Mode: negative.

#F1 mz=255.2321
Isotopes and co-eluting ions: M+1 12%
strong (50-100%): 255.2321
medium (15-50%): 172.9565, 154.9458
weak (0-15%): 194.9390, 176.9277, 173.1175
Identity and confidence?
Composition C16H31O2-; not identified further. RT 671 s. CE 30.

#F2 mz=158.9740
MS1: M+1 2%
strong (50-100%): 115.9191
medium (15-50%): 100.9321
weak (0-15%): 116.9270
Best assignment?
Likely inorganic or metal-containing ion. RT 671 s. CE 30.

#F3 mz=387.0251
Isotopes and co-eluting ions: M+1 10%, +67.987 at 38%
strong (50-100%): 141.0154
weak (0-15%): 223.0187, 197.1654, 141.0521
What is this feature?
Likely salt cluster ion: C10H15O10Na4-. RT 672 s. CE 30.

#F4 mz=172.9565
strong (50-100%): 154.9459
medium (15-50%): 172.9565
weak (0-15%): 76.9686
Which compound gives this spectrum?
Losses from the precursor: H2O to 154.9459. Formula candidates: C7H3Cl2O- (score 0.26, explains 69%). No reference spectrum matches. RT 672 s. CE 30.

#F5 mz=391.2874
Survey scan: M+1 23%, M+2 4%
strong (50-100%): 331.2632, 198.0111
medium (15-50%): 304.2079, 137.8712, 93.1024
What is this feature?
Ion formula probably C24H39O4-. A better scan would help confirm this. RT 672 s. CE 30.

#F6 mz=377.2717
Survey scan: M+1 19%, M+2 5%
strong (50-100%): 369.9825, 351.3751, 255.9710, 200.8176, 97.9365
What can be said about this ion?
Ion formula probably C23H37O4-. Much of the strong signal is not assigned to this ion. RT 673 s. CE 30.

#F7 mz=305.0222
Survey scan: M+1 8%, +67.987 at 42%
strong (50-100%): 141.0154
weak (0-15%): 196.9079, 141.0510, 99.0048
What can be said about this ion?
Formula candidates: C6H14N2O8PS- (score 0.21, explains 85%). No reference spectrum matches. RT 674 s. CE 30.

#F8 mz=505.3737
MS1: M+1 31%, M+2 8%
strong (50-100%): 445.3524 [C25H49O6- (loss of C2H4O2)]
medium (15-50%): 176.9869
weak (0-15%): 331.2671, 201.1663 [C15H21-], 103.9920
Best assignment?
Ion formula probably C27H53O8-. A better scan would help confirm this. RT 674 s. CE 30.

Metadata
Organism: Homo sapiens
Acquired on: Thermo Q Exactive Plus Orbitrap
Method: CSH, negative mode
Material: jejunum lumen supernatant
Time: time point 19
Run details: factor: Time point 19
Dataset: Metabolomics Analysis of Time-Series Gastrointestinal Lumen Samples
